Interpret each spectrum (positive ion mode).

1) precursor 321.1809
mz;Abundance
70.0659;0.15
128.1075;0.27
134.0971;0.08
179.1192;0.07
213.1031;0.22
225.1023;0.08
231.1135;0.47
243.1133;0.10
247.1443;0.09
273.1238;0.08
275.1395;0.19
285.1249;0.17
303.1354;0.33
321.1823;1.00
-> Reads as metal adduct ion. tR 7.6 min.

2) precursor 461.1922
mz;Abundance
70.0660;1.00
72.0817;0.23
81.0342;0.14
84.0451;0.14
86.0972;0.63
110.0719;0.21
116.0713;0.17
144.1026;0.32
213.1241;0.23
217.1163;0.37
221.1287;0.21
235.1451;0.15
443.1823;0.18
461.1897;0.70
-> Low-mass fragments fit 144.1026 C7H14NO2+, 116.0713 C5H10NO2+, 110.0719 C5H8N3+, 86.0972 C5H12N+, 84.0451 C4H6NO+, 81.0342 C5H5O+, 70.0660 C4H8N+. tR 7.6 min.

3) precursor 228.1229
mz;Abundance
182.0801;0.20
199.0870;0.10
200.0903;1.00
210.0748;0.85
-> Ion formula C11H18NO4+; adduct and structure open. Another ion of the same compound would help confirm this. tR 7.6 min.

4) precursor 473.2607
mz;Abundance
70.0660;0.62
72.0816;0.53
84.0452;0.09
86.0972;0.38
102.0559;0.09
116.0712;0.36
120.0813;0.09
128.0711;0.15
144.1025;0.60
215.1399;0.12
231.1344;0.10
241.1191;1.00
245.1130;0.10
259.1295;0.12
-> C21H37N4O8+; most likely C21H36N4O8 as [M+H]+. No structure assigned. tR 7.6 min.
Peak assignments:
m/z 70.0660 C4H8N+
m/z 72.0816 C4H10N+
m/z 84.0452 C4H6NO+
m/z 86.0972 C5H12N+
m/z 102.0559 C4H8NO2+
m/z 116.0712 C5H10NO2+
m/z 120.0813 C8H10N+
m/z 128.0711 C6H10NO2+
m/z 144.1025 C7H14NO2+
m/z 215.1399 C10H19N2O3+
m/z 231.1344 C10H19N2O4+
m/z 241.1191 C11H17N2O4+
m/z 259.1295 C11H19N2O5+

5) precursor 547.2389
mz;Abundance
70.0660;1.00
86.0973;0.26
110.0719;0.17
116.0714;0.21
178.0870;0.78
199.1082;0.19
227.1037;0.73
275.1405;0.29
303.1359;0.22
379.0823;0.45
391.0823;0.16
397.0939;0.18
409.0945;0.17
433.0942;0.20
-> Low-mass fragments fit 116.0714 C5H10NO2+, 110.0719 C5H8N3+, 86.0973 C5H12N+. tR 7.6 min.

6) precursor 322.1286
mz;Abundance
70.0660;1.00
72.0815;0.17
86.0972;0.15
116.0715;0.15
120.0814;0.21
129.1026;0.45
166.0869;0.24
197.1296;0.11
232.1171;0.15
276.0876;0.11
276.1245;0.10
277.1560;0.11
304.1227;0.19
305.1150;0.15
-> C16H20NO6+; most likely C16H19NO6 as [M+H]+. No structure assigned. tR 7.6 min.
Peak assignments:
m/z 70.0660 C4H8N+
m/z 72.0815 C4H10N+
m/z 86.0972 C5H12N+
m/z 116.0715 C5H10NO2+
m/z 120.0814 C8H10N+
m/z 166.0869 C9H12NO2+
m/z 276.0876 C14H14NO5+ loss of C2H6O
m/z 276.1245 C15H18NO4+ loss of CH2O2

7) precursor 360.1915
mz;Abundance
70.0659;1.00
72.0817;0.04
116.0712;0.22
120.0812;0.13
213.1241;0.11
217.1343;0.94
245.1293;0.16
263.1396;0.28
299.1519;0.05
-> [M+H]+ of C19H25N3O4; probably Pro-Phe-Pro, O=C(NC(Cc1ccccc1)C(=O)N1CCCC1C(=O)O)C1CCCN1 or a near isomer. tR 7.6 min.
Ranked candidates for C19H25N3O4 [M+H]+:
0.75 Pro-Phe-Pro, O=C(NC(Cc1ccccc1)C(=O)N1CCCC1C(=O)O)C1CCCN1
0.05 Phe-Pro-Pro, NC(Cc1ccccc1)C(=O)N1CCCC1C(=O)N1CCCC1C(=O)O
0.20 something else
Peak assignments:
m/z 70.0659 C4H8N+
m/z 72.0817 C4H10N+
m/z 116.0712 C5H10NO2+
m/z 120.0812 C8H10N+
m/z 213.1241 C10H17N2O3+
m/z 217.1343 C13H17N2O+
m/z 245.1293 C14H17N2O2+
m/z 263.1396 C14H19N2O3+ loss of C5H7NO

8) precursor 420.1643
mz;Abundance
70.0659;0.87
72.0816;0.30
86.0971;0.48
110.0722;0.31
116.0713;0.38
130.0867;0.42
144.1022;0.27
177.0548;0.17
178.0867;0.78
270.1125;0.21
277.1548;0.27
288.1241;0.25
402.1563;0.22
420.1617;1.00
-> Neutral losses: H2O to 402.1563, C5H8O4 to 288.1241. Low-mass fragments fit 144.1022 C7H14NO2+, 130.0867 C6H12NO2+, 116.0713 C5H10NO2+, 110.0722 C5H8N3+, 86.0971 C5H12N+, 72.0816 C4H10N+, 70.0659 C4H8N+. tR 7.6 min.

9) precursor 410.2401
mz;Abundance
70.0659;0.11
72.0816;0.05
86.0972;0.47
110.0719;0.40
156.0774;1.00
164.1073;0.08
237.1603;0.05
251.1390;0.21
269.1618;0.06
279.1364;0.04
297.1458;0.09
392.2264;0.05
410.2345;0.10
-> Ranked ion formulas (unconfirmed): C19H32N5O5+ (90% of fragment height). If right, neutral C19H31N5O5, [M+H]+. Under C19H32N5O5+: assigned ions: 297.1458 C14H21N2O5+, 269.1618 C12H21N4O3+, 237.1603 C13H21N2O2+, 164.1073 C10H14NO+, 156.0774 C6H10N3O2+, 110.0719 C5H8N3+, 86.0972 C5H12N+, 72.0816 C4H10N+, 70.0659 C4H8N+. tR 7.7 min.

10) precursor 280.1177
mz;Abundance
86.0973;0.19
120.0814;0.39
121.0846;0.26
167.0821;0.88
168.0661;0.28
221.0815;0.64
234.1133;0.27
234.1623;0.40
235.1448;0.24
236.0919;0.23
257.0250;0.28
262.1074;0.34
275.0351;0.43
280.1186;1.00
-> Ion formula C14H18NO5+; adduct and structure open. tR 7.7 min.
Peak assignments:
m/z 86.0973 C5H12N+
m/z 120.0814 C8H10N+
m/z 168.0661 C8H10NO3+
m/z 221.0815 C12H13O4+ loss of C2H5NO
m/z 234.1133 C13H16NO3+ loss of CH2O2
m/z 236.0919 C12H14NO4+ loss of C2H4O
m/z 280.1186 precursor

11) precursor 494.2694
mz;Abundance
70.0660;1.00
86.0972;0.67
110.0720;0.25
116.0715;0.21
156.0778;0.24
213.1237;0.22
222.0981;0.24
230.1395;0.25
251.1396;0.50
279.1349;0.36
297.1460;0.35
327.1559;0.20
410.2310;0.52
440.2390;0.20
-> Neutral losses: 3 H2O to 440.2390. Low-mass fragments fit 156.0778 C6H10N3O2+, 116.0715 C5H10NO2+, 110.0720 C5H8N3+, 86.0972 C5H12N+, 70.0660 C4H8N+. tR 7.7 min.

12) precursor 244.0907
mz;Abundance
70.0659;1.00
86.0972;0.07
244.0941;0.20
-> Ranked ion formulas (unconfirmed): C13H14N3S+ (41% of fragment height). tR 7.7 min.

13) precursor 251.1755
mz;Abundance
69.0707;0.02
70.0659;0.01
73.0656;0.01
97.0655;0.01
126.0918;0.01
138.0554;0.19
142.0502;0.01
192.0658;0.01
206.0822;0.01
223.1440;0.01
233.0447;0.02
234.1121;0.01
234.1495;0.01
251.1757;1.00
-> Tentative composition C14H23N2O2+. tR 7.7 min.
Peak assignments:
m/z 69.0707 C5H9+
m/z 70.0659 C4H8N+
m/z 73.0656 C4H9O+
m/z 97.0655 C6H9O+
m/z 126.0918 C7H12NO+
m/z 138.0554 C7H8NO2+
m/z 234.1495 C14H20NO2+ loss of NH3
m/z 251.1757 precursor

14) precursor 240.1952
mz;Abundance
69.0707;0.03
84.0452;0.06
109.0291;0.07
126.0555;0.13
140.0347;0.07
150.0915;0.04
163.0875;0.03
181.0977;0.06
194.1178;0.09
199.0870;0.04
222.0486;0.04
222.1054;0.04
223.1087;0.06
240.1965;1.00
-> Low-mass fragments fit 126.0555 C6H8NO2+, 84.0452 C4H6NO+, 69.0707 C5H9+. tR 7.7 min.

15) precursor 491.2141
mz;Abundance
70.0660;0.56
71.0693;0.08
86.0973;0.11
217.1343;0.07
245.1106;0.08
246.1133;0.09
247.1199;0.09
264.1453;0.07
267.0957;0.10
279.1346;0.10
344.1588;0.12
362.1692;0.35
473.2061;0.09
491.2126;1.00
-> Neutral losses: H2O to 473.2061. Low-mass fragments fit 86.0973 C5H12N+, 70.0660 C4H8N+. Ranked ion formulas (unconfirmed): C23H31N4O8+ (95% of fragment height). tR 7.7 min.

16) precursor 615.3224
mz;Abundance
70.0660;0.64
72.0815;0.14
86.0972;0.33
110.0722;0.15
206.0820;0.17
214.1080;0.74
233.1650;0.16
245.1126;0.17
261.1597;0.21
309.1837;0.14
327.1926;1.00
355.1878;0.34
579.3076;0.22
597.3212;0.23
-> Low-mass fragments fit 110.0722 C5H8N3+, 86.0972 C5H12N+, 72.0815 C4H10N+, 70.0660 C4H8N+. tR 7.7 min.

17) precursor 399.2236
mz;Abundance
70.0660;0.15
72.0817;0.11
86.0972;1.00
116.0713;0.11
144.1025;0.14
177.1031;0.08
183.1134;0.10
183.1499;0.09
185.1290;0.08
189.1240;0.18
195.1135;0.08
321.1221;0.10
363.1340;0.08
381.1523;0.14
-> C18H31N4O6+; most likely C18H30N4O6 as [M+H]+. No structure assigned. tR 7.7 min.
Peak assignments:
m/z 70.0660 C4H8N+
m/z 72.0817 C4H10N+
m/z 86.0972 C5H12N+
m/z 116.0713 C5H10NO2+
m/z 144.1025 C7H14NO2+
m/z 177.1031 C10H13N2O+
m/z 183.1134 C9H15N2O2+
m/z 183.1499 C10H19N2O+
m/z 185.1290 C9H17N2O2+
m/z 189.1240 C8H17N2O3+
m/z 195.1135 C10H15N2O2+

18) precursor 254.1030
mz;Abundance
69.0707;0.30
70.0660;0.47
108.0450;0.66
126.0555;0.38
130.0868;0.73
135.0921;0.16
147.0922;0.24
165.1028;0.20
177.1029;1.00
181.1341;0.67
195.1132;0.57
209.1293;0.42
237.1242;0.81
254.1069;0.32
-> Tentative composition C12H16NO5+. This scan alone may not settle the call. tR 7.7 min.

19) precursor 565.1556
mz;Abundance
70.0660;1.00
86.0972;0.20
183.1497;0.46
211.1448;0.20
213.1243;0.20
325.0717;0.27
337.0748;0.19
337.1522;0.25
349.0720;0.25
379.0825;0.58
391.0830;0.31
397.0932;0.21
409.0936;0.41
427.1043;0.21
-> Low-mass fragments fit 86.0972 C5H12N+, 70.0660 C4H8N+. tR 7.7 min.

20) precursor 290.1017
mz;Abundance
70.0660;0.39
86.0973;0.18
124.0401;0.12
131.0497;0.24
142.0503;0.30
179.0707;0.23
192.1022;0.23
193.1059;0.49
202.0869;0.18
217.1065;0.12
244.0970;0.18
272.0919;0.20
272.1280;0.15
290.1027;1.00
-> Tentative composition C15H16NO5+. This scan alone may not settle the call. tR 7.7 min.
Peak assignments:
m/z 70.0660 C4H8N+
m/z 124.0401 C6H6NO2+
m/z 131.0497 C9H7O+
m/z 142.0503 C6H8NO3+
m/z 179.0707 C10H11O3+
m/z 192.1022 C11H14NO2+ loss of C4H2O3
m/z 202.0869 C12H12NO2+ loss of C3H4O3
m/z 244.0970 C14H14NO3+ loss of CH2O2
m/z 290.1027 precursor

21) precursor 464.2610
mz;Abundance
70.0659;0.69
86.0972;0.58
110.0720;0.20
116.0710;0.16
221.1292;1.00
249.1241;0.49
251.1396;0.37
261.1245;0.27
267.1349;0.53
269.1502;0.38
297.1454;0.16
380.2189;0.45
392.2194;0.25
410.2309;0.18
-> Neutral losses: 3 H2O to 410.2309. Low-mass fragments fit 116.0710 C5H10NO2+, 110.0720 C5H8N3+, 86.0972 C5H12N+, 70.0659 C4H8N+. tR 7.7 min.

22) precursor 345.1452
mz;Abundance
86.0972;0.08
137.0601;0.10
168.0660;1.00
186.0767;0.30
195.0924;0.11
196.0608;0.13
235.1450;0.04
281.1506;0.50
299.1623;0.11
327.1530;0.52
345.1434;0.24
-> Low-mass fragments fit 168.0660 C8H10NO3+, 86.0972 C5H12N+. tR 7.7 min.

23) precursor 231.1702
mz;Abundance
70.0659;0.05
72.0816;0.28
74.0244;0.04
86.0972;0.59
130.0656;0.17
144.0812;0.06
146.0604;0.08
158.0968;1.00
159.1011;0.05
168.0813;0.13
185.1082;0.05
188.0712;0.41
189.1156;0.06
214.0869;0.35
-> C11H23N2O3+; most likely C11H22N2O3 as [M+H]+. No structure assigned. Much of the strong signal is not assigned to this ion. tR 7.7 min.

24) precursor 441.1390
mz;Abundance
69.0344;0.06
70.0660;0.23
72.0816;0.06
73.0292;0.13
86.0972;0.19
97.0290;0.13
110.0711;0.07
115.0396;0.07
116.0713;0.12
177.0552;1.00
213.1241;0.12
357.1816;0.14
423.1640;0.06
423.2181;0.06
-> Low-mass fragments fit 116.0713 C5H10NO2+, 115.0396 C5H7O3+, 97.0290 C5H5O2+, 86.0972 C5H12N+, 73.0292 C3H5O2+, 72.0816 C4H10N+, 70.0660 C4H8N+. Ranked ion formulas (unconfirmed): C17H27N2NaO8P+ (76% of fragment height). tR 7.7 min.

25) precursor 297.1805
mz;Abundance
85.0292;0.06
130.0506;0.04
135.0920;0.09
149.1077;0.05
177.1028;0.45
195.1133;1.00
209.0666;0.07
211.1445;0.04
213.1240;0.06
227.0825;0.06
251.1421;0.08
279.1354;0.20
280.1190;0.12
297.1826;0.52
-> Tentative composition C15H25N2O4+. Another ion of the same compound would help confirm this. tR 7.7 min.
Peak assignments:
m/z 85.0292 C4H5O2+
m/z 130.0506 C5H8NO3+
m/z 135.0920 C8H11N2+
m/z 149.1077 C9H13N2+
m/z 177.1028 C10H13N2O+
m/z 195.1133 C10H15N2O2+
m/z 211.1445 C11H19N2O2+ loss of C4H6O2
m/z 213.1240 C10H17N2O3+ loss of C5H8O
m/z 297.1826 precursor

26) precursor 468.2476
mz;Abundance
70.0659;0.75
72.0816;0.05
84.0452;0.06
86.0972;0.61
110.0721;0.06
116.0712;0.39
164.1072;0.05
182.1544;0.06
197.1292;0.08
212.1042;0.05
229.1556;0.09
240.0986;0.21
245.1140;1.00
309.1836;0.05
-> Low-mass fragments fit 116.0712 C5H10NO2+, 110.0721 C5H8N3+, 86.0972 C5H12N+, 84.0452 C4H6NO+, 72.0816 C4H10N+, 70.0659 C4H8N+. tR 7.7 min.

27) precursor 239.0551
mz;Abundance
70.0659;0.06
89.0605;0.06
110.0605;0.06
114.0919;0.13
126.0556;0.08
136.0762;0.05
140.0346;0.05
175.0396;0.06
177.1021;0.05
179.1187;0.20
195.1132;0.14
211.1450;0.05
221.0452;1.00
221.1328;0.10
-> C11H11O6+; most likely C11H10O6 as [M+H]+. No structure assigned. tR 7.7 min.
Peak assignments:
m/z 175.0396 C10H7O3+ loss of CH2O2 + H2O
m/z 221.0452 C11H9O5+ loss of H2O

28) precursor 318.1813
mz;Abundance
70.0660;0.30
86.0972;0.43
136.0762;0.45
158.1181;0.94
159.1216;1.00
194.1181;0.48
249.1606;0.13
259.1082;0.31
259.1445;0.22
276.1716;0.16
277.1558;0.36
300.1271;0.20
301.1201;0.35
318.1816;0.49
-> Tentative composition C17H24N3O3+. Another ion of the same compound would help confirm this. tR 7.7 min.
Peak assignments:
m/z 70.0660 C4H8N+
m/z 86.0972 C5H12N+
m/z 136.0762 C8H10NO+
m/z 158.1181 C8H16NO2+
m/z 194.1181 C11H16NO2+
m/z 249.1606 C14H21N2O2+ loss of C3H3NO
m/z 259.1082 C14H15N2O3+ loss of C3H9N
m/z 259.1445 C15H19N2O2+ loss of C2H5NO
m/z 276.1716 C15H22N3O2+ loss of C2H2O
m/z 277.1558 C15H21N2O3+ loss of C2H3N
m/z 318.1816 precursor

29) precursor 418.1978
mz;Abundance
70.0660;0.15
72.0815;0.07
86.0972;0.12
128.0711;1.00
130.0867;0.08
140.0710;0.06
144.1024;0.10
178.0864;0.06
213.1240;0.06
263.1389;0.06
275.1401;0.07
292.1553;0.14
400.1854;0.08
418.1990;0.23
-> C21H28N3O6+; most likely C21H27N3O6 as [M+H]+. No structure assigned. tR 7.7 min.
Peak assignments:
m/z 70.0660 C4H8N+
m/z 72.0815 C4H10N+
m/z 86.0972 C5H12N+
m/z 128.0711 C6H10NO2+
m/z 130.0867 C6H12NO2+
m/z 140.0710 C7H10NO2+
m/z 144.1024 C7H14NO2+
m/z 178.0864 C10H12NO2+
m/z 213.1240 C10H17N2O3+
m/z 275.1401 C15H19N2O3+
m/z 292.1553 C16H22NO4+
m/z 418.1990 precursor

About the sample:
Source given for the study: cereal vinegar sediment (food)
Instrument: Q Exactive HF-X
Run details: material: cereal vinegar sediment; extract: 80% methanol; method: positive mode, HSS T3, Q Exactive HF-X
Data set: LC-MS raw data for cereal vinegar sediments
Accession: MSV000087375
